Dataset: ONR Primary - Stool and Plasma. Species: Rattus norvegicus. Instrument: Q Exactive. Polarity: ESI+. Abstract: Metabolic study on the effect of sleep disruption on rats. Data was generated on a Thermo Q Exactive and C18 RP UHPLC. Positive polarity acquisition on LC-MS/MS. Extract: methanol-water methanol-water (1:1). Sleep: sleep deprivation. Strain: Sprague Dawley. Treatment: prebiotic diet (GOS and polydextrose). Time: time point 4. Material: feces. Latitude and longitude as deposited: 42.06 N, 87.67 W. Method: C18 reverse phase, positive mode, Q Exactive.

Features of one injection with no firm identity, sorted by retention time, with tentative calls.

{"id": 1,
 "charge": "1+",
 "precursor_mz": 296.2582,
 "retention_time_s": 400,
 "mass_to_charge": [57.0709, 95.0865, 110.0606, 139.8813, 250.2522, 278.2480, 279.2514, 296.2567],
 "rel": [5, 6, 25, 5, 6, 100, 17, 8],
 "ion": ["C4H9+", "C7H11+", "C6H8NO+", "", "", "C18H32NO+", "", "precursor"]}
ID: C18H34NO2+; most likely C18H33NO2 as [M+H]+. No structure assigned. (p = 0.83)

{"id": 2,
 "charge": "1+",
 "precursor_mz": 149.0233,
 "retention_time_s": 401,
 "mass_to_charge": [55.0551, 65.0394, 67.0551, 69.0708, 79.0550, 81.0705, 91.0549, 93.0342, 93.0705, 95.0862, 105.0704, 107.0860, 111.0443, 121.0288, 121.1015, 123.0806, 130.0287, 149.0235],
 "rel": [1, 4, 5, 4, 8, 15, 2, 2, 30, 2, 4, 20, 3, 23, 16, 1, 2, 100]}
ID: Composition C8H5O3+; not identified further.

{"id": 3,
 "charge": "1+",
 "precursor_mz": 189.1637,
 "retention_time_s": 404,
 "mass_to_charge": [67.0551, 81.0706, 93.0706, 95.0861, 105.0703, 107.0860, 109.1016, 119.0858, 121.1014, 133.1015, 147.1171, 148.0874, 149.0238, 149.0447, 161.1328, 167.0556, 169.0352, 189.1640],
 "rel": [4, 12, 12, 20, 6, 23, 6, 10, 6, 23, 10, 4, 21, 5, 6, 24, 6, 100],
 "ion": ["C5H7+", "C6H9+", "C7H9+", "C7H11+", "C8H9+", "C8H11+", "C8H13+", "C9H11+", "C9H13+", "C10H13+", "C11H15+", "", "", "", "C12H17+", "", "", "precursor"]}
ID: Composition C14H21+; not identified further. (p = 0.95)

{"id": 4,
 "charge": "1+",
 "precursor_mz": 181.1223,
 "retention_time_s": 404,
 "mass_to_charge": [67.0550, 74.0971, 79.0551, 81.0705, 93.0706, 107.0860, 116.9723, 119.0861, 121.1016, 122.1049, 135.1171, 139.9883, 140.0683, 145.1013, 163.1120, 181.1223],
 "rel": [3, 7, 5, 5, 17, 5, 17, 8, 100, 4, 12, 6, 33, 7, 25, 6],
 "ion": ["", "", "C6H7+", "C6H9+", "C7H9+", "C8H11+", "", "C9H11+", "C9H13+", "", "C10H15+", "", "", "C11H13+", "C11H15O+", "precursor"]}
ID: C11H17O2+; most likely C11H16O2 as [M+H]+. No structure assigned. (p = 0.89)

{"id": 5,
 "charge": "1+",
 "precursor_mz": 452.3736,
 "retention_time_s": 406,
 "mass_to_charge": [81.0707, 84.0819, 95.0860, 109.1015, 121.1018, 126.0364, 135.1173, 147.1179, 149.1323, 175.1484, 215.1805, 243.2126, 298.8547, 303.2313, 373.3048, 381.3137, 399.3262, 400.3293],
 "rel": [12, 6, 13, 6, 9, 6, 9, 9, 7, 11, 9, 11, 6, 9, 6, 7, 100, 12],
 "ion": ["C6H9+", "", "C7H11+", "C8H13+", "C9H13+", "", "C10H15+", "C11H15+", "C11H17+", "C13H19+", "C16H23+", "", "", "", "", "", "C27H43O2+", ""]}
ID: C27H50NO4+; most likely C27H46O4 as [M+NH4]+. No structure assigned. Class: Steroids and steroid derivatives. (p = 0.88).
Candidates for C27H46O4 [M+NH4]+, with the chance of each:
  3beta,7beta-Dihydroxy-5beta-cholestan-26-oic acid, CC(CCCC(C)C1CCC2C3C(O)CC4CC(O)CCC4(C)C3CCC12C)C(=O)O (29%)
  3beta,12alpha-Dihydroxy-5beta-cholestan-26-oic acid, CC(CCCC(C)C1CCC2C3CCC4CC(O)CCC4(C)C3CC(O)C12C)C(=O)O (10%)
  something else (61%)

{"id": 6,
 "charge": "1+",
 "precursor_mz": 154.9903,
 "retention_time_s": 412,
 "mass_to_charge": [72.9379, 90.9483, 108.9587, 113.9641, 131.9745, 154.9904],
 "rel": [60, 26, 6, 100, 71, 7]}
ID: Likely inorganic or metal-containing ion. (p = 0.80)

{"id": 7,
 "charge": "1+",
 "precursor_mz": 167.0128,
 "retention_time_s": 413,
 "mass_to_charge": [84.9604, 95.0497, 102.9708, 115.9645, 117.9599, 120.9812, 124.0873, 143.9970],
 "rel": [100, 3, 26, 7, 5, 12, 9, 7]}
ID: Likely inorganic or metal-containing ion. (p = 0.80)

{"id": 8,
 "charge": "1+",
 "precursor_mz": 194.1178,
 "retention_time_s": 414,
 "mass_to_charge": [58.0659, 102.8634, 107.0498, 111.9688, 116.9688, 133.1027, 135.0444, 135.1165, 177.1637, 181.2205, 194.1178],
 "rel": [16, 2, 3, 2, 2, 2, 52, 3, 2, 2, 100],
 "ion": ["C3H8N+", "", "C7H7O+", "", "", "", "C8H7O2+", "C10H15+", "", "", "precursor"]}
ID: Tentatively (4-carboxyphenyl)methyl-trimethylazanium, C[N+](C)(C)Cc1ccc(C(=O)O)cc1 (C11H16NO2, [M]+). (p = 0.57).
Candidates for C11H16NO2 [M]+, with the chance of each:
  (4-carboxyphenyl)methyl-trimethylazanium, C[N+](C)(C)Cc1ccc(C(=O)O)cc1 (57%)
  (3-carboxyphenyl)methyl-trimethylazanium, C[N+](C)(C)Cc1cccc(C(=O)O)c1 (6%)
  something else (37%)

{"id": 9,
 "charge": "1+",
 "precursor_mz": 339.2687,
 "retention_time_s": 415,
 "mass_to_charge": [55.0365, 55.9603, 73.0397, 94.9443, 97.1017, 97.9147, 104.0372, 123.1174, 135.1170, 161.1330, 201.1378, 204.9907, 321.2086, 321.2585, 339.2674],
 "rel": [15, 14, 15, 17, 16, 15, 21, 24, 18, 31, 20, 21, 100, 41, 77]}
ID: Best ion formula, uncertain: C24H35O+. This scan alone may not settle the call.

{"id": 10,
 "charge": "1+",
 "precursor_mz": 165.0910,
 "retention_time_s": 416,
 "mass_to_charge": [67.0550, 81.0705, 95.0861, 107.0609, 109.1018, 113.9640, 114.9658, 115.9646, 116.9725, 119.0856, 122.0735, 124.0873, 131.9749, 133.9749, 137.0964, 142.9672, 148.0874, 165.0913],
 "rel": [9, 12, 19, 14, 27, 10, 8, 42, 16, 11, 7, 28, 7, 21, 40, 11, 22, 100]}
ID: Best ion formula, uncertain: C10H13O2+.

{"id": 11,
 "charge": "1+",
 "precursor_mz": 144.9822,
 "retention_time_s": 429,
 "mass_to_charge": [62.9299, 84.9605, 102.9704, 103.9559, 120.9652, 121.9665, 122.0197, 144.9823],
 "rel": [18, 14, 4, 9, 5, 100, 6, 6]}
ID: Probably not a sample metabolite as such: iron adduct ion, FeC3H7NO2+. (p = 0.97)

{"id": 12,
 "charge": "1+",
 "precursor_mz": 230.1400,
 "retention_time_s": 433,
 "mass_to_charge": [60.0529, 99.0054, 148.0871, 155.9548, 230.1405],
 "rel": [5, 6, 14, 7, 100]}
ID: Composition C12H16N5+; not identified further. This scan alone may not settle the call.

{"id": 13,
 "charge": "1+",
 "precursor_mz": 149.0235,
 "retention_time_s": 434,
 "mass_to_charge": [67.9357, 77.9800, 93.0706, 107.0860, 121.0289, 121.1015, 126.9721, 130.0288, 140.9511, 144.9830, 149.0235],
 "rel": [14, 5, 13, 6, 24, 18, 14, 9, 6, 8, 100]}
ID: Best ion formula, uncertain: C8H5O3+.

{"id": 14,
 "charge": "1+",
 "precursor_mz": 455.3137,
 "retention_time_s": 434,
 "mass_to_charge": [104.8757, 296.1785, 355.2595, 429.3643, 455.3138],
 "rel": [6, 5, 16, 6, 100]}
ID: Best ion formula, uncertain: C27H44NaO4+. This scan alone may not settle the call.

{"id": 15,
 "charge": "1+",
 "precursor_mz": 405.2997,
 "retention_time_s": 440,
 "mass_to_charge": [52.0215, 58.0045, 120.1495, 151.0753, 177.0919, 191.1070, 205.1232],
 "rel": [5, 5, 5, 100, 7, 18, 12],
 "ion": ["", "", "", "C9H11O2+", "C11H13O2+", "C12H15O2+", "C13H17O2+"]}
ID: Likely 11'-Carboxy-gamma-chromanol, Cc1c(O)cc2c(c1C)OC(C)(CCCC(C)CCCC(C)CCC(=O)O)CC2 or a close isomer (C25H40O4, [M+H]+). Class: Prenol lipids. (p = 0.71).
Candidates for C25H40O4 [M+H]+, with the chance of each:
  11'-Carboxy-gamma-chromanol, Cc1c(O)cc2c(c1C)OC(C)(CCCC(C)CCCC(C)CCC(=O)O)CC2 (71%)
  something else (29%)

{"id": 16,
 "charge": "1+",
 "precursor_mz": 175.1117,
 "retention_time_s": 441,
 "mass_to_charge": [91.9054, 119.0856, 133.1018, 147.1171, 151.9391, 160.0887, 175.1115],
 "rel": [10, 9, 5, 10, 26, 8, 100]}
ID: Composition C12H15O+; not identified further.

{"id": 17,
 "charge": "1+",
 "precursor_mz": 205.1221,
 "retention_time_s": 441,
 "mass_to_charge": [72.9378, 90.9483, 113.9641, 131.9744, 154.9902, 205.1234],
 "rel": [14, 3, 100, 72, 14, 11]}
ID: Likely inorganic or metal-containing ion. (p = 0.80)

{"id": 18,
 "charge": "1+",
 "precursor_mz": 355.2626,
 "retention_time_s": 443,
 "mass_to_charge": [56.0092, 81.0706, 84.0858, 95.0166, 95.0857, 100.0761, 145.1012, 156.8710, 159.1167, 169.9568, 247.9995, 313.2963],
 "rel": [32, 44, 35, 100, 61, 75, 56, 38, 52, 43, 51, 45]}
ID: Composition C24H35O2+; not identified further. This scan alone may not settle the call.

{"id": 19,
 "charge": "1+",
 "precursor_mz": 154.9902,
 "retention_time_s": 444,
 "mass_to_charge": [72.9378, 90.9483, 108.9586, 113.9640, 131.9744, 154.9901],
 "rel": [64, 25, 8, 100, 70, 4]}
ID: Likely inorganic or metal-containing ion. (p = 0.80)

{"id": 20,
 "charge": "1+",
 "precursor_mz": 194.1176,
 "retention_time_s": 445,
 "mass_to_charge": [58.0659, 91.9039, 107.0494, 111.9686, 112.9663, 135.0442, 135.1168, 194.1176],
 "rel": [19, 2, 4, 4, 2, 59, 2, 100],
 "ion": ["C3H8N+", "", "C7H7O+", "", "", "C8H7O2+", "", "precursor"]}
ID: Tentatively (4-carboxyphenyl)methyl-trimethylazanium, C[N+](C)(C)Cc1ccc(C(=O)O)cc1 (C11H16NO2, [M]+). (p = 0.58).
Candidates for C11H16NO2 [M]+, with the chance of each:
  (4-carboxyphenyl)methyl-trimethylazanium, C[N+](C)(C)Cc1ccc(C(=O)O)cc1 (58%)
  (3-carboxyphenyl)methyl-trimethylazanium, C[N+](C)(C)Cc1cccc(C(=O)O)c1 (6%)
  something else (36%)

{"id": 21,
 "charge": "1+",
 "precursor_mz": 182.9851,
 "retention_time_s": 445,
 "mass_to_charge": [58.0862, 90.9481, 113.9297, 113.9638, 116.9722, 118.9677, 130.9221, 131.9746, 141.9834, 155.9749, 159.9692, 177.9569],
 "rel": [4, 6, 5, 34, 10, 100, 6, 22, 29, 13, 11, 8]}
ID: Likely inorganic or metal-containing ion. (p = 0.80)

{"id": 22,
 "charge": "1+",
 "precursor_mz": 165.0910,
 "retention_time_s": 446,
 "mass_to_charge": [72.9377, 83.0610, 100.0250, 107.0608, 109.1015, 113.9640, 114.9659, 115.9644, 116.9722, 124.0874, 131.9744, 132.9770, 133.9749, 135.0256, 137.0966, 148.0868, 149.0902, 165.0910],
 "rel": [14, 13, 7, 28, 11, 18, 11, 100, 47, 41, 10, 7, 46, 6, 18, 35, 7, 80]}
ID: Best ion formula, uncertain: C10H13O2+. Much of the strong signal is not assigned to this ion.

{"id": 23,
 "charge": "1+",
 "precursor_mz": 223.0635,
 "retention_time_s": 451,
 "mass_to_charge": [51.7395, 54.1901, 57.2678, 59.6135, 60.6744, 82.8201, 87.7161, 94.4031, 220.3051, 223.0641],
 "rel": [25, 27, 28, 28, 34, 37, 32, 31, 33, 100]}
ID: Likely inorganic or metal-containing ion. This scan alone may not settle the call. (p = 0.78)

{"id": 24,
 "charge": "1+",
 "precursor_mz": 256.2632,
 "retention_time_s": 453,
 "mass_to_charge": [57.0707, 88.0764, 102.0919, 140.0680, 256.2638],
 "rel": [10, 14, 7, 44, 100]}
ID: C16H34NO+; most likely C16H33NO as [M+H]+. No structure assigned.

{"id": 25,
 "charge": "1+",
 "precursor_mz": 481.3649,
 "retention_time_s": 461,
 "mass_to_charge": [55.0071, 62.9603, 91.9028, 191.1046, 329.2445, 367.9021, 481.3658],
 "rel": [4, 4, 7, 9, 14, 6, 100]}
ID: Best ion formula, uncertain: C30H50NaO3+. This scan alone may not settle the call.
